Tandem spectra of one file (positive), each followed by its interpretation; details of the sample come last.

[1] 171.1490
• 55.055 — 25 (C4H7+ (loss of C5H12N2O))
• 72.044 — 257 (C3H6NO+ (loss of C6H13N))
• 83.085 — 65 (C6H11+ (loss of C3H8N2O))
• 85.076 — 11
• 89.071 — 507 (C3H9N2O+ (loss of C6H10))
• 92.081 — 10
• 100.076 — 12
• 109.076 — 18
• 123.092 — 16
• 130.051 — 13
• 141.970 — 17
• 153.041 — 131
• 153.102 — 21
• 171.149 — 999 (precursor)
Likely formula C9H18N2O ([M+H]+, ion C9H19N2O+). Confidence 0.88. RT = 238 s.
Ranked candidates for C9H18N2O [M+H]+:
- 3-Cyclohexyl-1,1-dimethylurea, CN(C)C(=O)NC1CCCCC1 (0.27)
- other (0.73)

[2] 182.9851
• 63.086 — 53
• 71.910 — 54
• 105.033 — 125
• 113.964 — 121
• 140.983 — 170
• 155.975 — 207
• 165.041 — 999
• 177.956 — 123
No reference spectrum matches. Formula: undetermined. Mass differences fit HCN to 155.975. RT = 238 s

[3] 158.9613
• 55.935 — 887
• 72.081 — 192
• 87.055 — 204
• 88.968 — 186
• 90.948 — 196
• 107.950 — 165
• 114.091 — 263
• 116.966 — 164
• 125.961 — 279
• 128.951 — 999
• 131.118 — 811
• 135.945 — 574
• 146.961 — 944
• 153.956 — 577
Reads as inorganic or metal-containing ion. Confidence 0.80. RT = 238 s

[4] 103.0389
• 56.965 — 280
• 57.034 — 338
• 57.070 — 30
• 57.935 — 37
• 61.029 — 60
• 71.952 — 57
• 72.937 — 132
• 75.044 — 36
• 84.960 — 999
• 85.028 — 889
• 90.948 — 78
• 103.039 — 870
Likely formula C4H6O3 ([M+H]+, ion C4H7O3+). RT = 239 s

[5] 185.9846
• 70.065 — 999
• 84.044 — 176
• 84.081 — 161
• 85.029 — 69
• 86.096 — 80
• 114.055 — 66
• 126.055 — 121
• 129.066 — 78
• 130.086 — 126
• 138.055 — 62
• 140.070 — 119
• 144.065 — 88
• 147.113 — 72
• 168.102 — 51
Reads as iron adduct ion (FeC5H8NO3+). This scan alone may not settle the call. Confidence 0.89. RT = 240 s

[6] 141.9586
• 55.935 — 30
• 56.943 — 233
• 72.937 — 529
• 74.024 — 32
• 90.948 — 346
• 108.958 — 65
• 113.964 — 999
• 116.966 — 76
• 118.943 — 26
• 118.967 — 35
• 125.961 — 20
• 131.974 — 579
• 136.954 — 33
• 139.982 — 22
Reads as inorganic or metal-containing ion. Confidence 0.80. RT = 240 s

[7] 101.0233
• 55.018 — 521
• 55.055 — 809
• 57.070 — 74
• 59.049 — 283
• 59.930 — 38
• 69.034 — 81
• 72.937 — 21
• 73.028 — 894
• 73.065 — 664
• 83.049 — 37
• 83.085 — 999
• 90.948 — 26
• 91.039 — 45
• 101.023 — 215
Ion formula probably C4H5O3+. Much of the strong signal is not assigned to this ion. RT = 240 s

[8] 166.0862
• 76.040 — 13 (C2H6NO2+ (loss of C7H6))
• 87.022 — 13
• 107.061 — 17
• 120.081 — 34 (C8H10N+ (loss of CH2O2))
• 121.089 — 22 (C8H11N+•)
• 138.055 — 48 (C7H8NO2+ (loss of C2H4))
• 142.968 — 33
• 148.039 — 79
• 148.075 — 15 (C9H10NO+ (loss of H2O))
• 166.086 — 999 (precursor)
Likely formula C9H11NO2 ([M+H]+, ion C9H12NO2+). Confidence 0.86. RT = 242 s

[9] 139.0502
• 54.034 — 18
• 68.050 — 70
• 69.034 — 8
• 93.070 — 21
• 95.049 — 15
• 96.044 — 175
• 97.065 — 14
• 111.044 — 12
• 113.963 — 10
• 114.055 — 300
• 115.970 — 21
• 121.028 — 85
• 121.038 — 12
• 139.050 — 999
Ion formula probably C6H7N2O2+. RT = 243 s

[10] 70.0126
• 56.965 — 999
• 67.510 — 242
Reads as inorganic or metal-containing ion. This scan alone may not settle the call. Confidence 0.78. RT = 243 s

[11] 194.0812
• 58.065 — 22
• 135.044 — 26
• 148.076 — 999 (C9H10NO+ (loss of CH2O2))
• 149.058 — 16
• 194.080 — 684 (precursor)
Likely formula C10H11NO3 ([M+H]+, ion C10H12NO3+). Confidence 0.78. RT = 248 s.
Ranked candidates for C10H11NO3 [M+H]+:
- 7-hydroxy-1,2,3,4-tetrahydroisoquinoline-3-carboxylic acid, O=C(O)C1Cc2ccc(O)cc2CN1 (0.18)
- 7-hydroxy-1,2,3,4-tetrahydroquinoline-2-carboxylic acid, O=C(O)C1CCc2ccc(O)cc2N1 (0.03)
- other (0.79)

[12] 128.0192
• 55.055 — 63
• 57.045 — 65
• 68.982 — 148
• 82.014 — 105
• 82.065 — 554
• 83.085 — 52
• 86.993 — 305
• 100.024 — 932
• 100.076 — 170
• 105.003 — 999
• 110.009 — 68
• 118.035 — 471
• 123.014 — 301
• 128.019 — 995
Reads as magnesium adduct ion (MgC3H6NO3+). Confidence 0.87. RT = 249 s

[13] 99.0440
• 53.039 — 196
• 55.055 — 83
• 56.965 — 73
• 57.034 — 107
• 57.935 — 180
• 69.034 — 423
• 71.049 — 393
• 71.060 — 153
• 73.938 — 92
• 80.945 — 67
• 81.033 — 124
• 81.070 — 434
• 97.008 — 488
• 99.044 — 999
The ion is C5H7O2+. RT = 249 s

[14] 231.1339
• 70.065 — 46 (C4H8N+ (loss of C6H11NO4))
• 84.081 — 144 (C5H10N+ (loss of C5H9NO4))
• 123.092 — 307 (C7H11N2+ (loss of C3H8O4))
• 132.065 — 47 (C5H10NO3+ (loss of C5H9NO))
• 146.958 — 54
• 156.102 — 33
• 167.090 — 32
• 167.117 — 159 (C9H15N2O+ (loss of CH2O2 + H2O))
• 184.119 — 137
• 185.111 — 695
• 185.129 — 559 (C9H17N2O2+ (loss of CH2O2))
• 195.113 — 85 (C10H15N2O2+ (loss of 2 H2O))
• 213.123 — 999 (C10H17N2O3+ (loss of H2O))
• 231.134 — 769 (precursor)
Likely formula C10H18N2O4 ([M+H]+, ion C10H19N2O4+). Likely class: Carboxylic acids and derivatives. Confidence 0.74. RT = 250 s

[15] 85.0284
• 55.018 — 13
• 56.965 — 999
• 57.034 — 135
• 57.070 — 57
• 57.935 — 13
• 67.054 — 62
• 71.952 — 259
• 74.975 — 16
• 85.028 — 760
Likely formula C4H4O2 ([M+H]+, ion C4H5O2+). RT = 250 s

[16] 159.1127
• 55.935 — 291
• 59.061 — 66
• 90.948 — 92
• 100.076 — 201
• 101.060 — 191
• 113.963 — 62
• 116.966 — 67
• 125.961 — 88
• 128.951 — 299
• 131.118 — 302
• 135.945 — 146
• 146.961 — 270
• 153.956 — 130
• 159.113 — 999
Ion formula probably C7H15N2O2+. RT = 251 s

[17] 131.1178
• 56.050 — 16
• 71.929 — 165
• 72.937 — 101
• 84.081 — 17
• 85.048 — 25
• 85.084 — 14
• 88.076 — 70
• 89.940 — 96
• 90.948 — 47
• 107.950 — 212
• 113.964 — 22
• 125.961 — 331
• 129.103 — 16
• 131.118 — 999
The ion is C6H15N2O+. RT = 252 s

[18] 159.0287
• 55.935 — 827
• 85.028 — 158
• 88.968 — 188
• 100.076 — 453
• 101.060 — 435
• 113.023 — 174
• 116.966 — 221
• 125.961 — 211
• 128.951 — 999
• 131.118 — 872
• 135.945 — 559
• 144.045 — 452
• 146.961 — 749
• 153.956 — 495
Reads as inorganic or metal-containing ion. Confidence 0.80. RT = 254 s

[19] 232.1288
• 72.081 — 131 (C4H10N+ (loss of C5H8N2O4))
• 87.055 — 343 (C3H7N2O+ (loss of C6H11NO3))
• 118.086 — 145 (C5H12NO2+ (loss of C4H6N2O2))
• 127.086 — 209 (C6H11N2O+ (loss of C3H7NO3))
• 146.092 — 104 (C5H12N3O2+ (loss of C4H6O2))
• 152.071 — 601 (C8H10NO2+ (loss of CH8N2O2))
• 169.097 — 122 (C8H13N2O2+ (loss of CH5NO2))
• 173.092 — 615 (C7H13N2O3+ (loss of C2H5NO))
• 174.076 — 112 (C7H12NO4+ (loss of C2H6N2))
• 185.120 — 215
• 186.124 — 227 (C8H16N3O2+ (loss of CH2O2))
• 198.076 — 999
• 215.103 — 490 (C9H15N2O4+ (loss of NH3))
• 232.131 — 446 (precursor)
Likely formula C9H17N3O4 ([M+H]+, ion C9H18N3O4+). Confidence 0.99. RT = 255 s.
Ranked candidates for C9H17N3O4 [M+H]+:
- Asn-Val, CC(C)C(NC(=O)C(N)CC(N)=O)C(=O)O (0.34)
- other (0.66)

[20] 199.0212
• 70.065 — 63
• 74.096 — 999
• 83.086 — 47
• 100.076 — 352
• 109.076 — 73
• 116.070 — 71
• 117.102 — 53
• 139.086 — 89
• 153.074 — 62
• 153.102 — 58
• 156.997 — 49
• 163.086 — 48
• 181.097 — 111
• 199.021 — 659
Ion formula probably C6H8NaO6+. The call may need more than this one scan. RT = 255 s

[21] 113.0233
• 57.034 — 173 (C3H5O+ (loss of C2O2))
• 67.018 — 16
• 67.054 — 18
• 69.045 — 18
• 70.029 — 301
• 71.013 — 559 (C3H3O2+ (loss of C2H2O))
• 71.929 — 21
• 71.940 — 25
• 85.028 — 999 (C4H5O2+ (loss of CO))
• 90.948 — 14
• 95.013 — 155 (C5H3O2+ (loss of H2O))
• 95.024 — 20
• 96.008 — 167
• 113.023 — 260 (precursor)
The ion is C5H5O3+. This scan alone may not settle the call. Confidence 0.98. RT = 256 s.
Ranked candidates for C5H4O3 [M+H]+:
- 1,4-dioxepin-5-one, O=C1C=COC=CO1 (0.35)
- pent-1-ene-1,3,4-trione, CC(=O)C(=O)C=C=O (0.04)
- 5-methylideneoxolane-2,4-dione, C=C1OC(=O)CC1=O (0.04)
- other (0.57)

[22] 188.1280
• 55.055 — 31
• 69.070 — 30
• 70.065 — 20
• 83.049 — 20
• 88.076 — 169 (C4H10NO+ (loss of C5H8O2))
• 96.081 — 68 (C6H10N+ (loss of C3H8O3))
• 100.076 — 41 (C5H10NO+ (loss of C4H8O2))
• 101.060 — 159 (C5H9O2+ (loss of C4H9NO))
• 130.086 — 20
• 142.068 — 999
• 142.086 — 988 (C7H12NO2+ (loss of C2H6O))
• 152.107 — 76 (C9H14NO+ (loss of 2 H2O))
• 170.117 — 337 (C9H16NO2+ (loss of H2O))
• 188.128 — 737 (precursor)
The ion is C9H18NO3+. Confidence 0.99. RT = 257 s

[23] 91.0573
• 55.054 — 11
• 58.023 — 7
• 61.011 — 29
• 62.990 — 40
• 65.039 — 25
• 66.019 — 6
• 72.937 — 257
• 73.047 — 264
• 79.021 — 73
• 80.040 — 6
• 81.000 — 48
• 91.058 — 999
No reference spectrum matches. Formula: undetermined. Mass differences fit H2O to 73.047. RT = 257 s

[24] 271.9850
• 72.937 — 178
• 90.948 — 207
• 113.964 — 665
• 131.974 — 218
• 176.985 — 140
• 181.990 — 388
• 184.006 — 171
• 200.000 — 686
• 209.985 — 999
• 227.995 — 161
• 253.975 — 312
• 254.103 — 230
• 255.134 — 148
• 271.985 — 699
Reads as inorganic or metal-containing ion. Confidence 0.80. RT = 258 s

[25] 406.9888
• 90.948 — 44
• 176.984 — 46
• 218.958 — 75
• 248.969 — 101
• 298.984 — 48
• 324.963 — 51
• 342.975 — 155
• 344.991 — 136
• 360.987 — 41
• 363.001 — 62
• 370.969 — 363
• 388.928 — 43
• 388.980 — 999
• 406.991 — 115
Reads as inorganic or metal-containing ion. Confidence 0.80. RT = 258 s

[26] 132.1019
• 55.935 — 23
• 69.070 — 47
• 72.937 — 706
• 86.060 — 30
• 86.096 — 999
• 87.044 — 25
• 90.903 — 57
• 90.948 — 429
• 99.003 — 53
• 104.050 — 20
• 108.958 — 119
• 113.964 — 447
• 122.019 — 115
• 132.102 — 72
Tentatively Leucine, CC(C)CC(N)C(=O)O or a related isomer (C6H13NO2, [M+H]+). Much of the strong signal is not assigned to this ion. RT = 259 s

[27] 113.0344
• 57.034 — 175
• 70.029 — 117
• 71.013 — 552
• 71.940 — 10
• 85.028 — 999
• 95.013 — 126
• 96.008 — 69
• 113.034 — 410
Likely formula C4H4N2O2 ([M+H]+, ion C4H5N2O2+). RT = 259 s

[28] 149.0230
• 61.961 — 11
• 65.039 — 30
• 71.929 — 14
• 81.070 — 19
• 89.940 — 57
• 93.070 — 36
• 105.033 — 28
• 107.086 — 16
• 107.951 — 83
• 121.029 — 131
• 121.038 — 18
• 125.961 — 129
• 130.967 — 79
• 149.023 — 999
Reads as inorganic or metal-containing ion. Confidence 0.80. RT = 260 s

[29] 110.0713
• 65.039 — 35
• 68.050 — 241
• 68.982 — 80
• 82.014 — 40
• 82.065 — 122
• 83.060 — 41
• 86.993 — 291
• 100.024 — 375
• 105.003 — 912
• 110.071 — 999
Likely formula C5H7N3 ([M+H]+, ion C5H8N3+). RT = 260 s

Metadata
Organism or sample type: Homo sapiens
Sample metadata: extract: wet; treatment: vegan diet; method: LC-MS/MS positive, data-dependent MS2 setting IE0; material: stool
Data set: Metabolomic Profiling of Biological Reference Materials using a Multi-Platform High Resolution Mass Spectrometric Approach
